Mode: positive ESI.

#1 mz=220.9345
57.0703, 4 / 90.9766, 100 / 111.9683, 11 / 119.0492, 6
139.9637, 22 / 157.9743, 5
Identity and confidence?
Reads as inorganic or metal-containing ion. (p = 0.80). tR 5.4 min.

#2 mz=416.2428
75.0441, 8 C3H7O2+ / 90.9767, 7 / 91.8910, 6 / 111.0439, 7 C6H7O2+
119.0856, 100 C9H11+ / 120.0889, 11 / 129.0546, 5 C6H9O3+ / 135.0805, 12 C9H11O+
189.9376, 5
What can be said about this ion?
Likely formula C24H30O5 ([M+NH4]+, ion C24H34NO5+). (p = 0.84). tR 5.4 min.

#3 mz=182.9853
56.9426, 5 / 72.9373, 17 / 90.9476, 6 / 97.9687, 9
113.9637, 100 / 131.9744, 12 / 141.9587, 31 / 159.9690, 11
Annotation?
Reads as inorganic or metal-containing ion. (p = 0.80). tR 5.4 min.

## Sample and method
Source: Mus sp.
Instrument: Q Exactive
Sample: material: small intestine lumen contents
Dataset: Mice GI lumen contents
